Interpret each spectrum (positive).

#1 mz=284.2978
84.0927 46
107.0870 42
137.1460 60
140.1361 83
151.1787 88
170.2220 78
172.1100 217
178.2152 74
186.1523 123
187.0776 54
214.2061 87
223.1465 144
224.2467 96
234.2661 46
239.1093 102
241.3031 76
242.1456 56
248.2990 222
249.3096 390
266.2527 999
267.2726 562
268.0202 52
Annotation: Tentative composition C18H38NO+. Elutes at 22.7 min.

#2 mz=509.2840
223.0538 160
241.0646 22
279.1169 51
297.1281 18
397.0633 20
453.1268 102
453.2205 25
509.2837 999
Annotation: Precursor loses C4H8 to 453.2205. Likely formula C29H43O4P ([M+Na]+, ion C29H43NaO4P+). Class: Organic phosphoric acids and derivatives. Another ion of the same compound would help confirm this. (p = 0.88). Elutes at 22.7 min.

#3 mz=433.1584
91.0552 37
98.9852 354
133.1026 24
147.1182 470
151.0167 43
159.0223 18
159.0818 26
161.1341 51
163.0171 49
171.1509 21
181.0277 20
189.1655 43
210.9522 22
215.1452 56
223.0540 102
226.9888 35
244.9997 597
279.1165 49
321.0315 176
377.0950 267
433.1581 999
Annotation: Precursor loses C4H8 to 377.0950. By mass alone: 161.1341 C12H17+, 147.1182 C11H15+, 91.0552 C7H7+. No formula scored well. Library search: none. Elutes at 22.7 min.

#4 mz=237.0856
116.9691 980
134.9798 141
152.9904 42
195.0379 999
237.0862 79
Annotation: Reads as calcium adduct ion (CaC8H21O3S+). (p = 0.93). Elutes at 22.8 min.

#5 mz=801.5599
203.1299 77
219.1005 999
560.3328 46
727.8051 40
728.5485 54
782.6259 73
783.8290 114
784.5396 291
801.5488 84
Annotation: Tentatively Irganox 3114, CC(C)(C)c1cc(Cn2c(=O)n(Cc3cc(C(C)(C)C)c(O)c(C(C)(C)C)c3)c(=O)n(Cc3cc(C(C)(C)C)c(O)c(C(C)(C)C)c3)c2=O)cc(C(C)(C)C)c1O (C48H69N3O6, [M+NH4]+). This scan alone may not settle the call. (p = 0.67). Elutes at 23.1 min.
Chance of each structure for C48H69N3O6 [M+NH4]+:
0.67 Irganox 3114, CC(C)(C)c1cc(Cn2c(=O)n(Cc3cc(C(C)(C)C)c(O)c(C(C)(C)C)c3)c(=O)n(Cc3cc(C(C)(C)C)c(O)c(C(C)(C)C)c3)c2=O)cc(C(C)(C)C)c1O
0.33 not listed

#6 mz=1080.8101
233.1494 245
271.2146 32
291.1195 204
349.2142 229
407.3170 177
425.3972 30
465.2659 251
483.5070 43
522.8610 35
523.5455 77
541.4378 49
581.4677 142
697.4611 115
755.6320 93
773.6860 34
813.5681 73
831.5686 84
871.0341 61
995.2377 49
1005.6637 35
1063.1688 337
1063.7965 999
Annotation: Tentative composition C54H114NO19+. This scan alone may not settle the call. Elutes at 23.1 min.

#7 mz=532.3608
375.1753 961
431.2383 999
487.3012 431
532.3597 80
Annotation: Formula candidates: C31H51NO4P+ (score 0.12, explains 94%). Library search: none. Elutes at 23.3 min.

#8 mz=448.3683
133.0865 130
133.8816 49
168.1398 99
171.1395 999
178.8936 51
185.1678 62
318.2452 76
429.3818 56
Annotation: By mass alone: 171.1395 C10H19O2+, 168.1398 C10H18NO+. Formula candidates: C24H50NO6+ (score 0.09, explains 46%). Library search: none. Elutes at 23.4 min.

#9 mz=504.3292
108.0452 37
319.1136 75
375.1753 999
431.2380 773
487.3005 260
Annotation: Tentative composition C29H47NO4P+. (p = 0.59). Elutes at 23.4 min.
Chance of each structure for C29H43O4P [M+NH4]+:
0.47 CC(C)(C)c1cc2c(c(C(C)(C)C)c1)OP(=O)(O)Oc1c(cc(C(C)(C)C)cc1C(C)(C)C)C2
0.53 not listed

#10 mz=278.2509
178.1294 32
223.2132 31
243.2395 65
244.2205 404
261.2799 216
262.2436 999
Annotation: Tentative composition C18H32NO+. This scan alone may not settle the call. Much of the strong signal is not assigned to this ion. Elutes at 23.5 min.

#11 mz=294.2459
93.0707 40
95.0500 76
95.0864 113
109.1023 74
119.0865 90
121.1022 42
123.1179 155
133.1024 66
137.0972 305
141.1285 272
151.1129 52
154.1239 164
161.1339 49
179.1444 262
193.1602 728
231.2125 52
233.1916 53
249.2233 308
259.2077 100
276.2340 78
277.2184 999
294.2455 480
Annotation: Precursor loses NH3 to 277.2184, CH3NO to 249.2233. Tentative composition C18H32NO2+. (p = 0.81). Elutes at 23.5 min.

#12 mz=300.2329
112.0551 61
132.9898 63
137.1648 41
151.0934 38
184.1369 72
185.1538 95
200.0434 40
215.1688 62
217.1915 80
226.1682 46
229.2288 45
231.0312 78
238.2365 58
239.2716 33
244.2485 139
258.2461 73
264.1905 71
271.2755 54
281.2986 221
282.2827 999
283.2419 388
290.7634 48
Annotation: The ion is C18H31NNaO+. Another ion of the same compound would help confirm this. Elutes at 23.6 min.

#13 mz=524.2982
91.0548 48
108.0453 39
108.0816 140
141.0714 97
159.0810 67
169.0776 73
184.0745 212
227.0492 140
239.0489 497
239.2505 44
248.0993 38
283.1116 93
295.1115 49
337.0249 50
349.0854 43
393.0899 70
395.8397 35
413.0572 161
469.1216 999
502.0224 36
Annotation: By mass alone: 141.0714 C11H9+, 108.0816 C7H10N+. No formula scored well. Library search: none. Elutes at 23.7 min.

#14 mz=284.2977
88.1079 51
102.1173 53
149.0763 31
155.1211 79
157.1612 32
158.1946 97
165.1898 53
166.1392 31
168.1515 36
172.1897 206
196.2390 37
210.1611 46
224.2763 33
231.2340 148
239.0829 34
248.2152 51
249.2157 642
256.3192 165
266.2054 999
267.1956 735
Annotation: Tentative composition C18H38NO+. Much of the strong signal is not assigned to this ion. Elutes at 23.8 min.

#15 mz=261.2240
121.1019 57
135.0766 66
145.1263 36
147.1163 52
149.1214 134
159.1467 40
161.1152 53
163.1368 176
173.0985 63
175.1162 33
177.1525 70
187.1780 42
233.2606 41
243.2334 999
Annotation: Tentative composition C18H29O+. This scan alone may not settle the call. Much of the strong signal is not assigned to this ion. Elutes at 23.9 min.

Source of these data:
Source: Mus musculus
MS platform: LTQ Orbitrap Velos
Study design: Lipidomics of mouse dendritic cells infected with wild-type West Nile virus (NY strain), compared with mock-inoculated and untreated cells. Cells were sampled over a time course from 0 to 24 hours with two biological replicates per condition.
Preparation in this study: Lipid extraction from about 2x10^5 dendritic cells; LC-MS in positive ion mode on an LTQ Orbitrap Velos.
Time: 24 h
Method: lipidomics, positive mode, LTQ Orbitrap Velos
Treatment: mock inoculum
Material: dendritic cells
Study: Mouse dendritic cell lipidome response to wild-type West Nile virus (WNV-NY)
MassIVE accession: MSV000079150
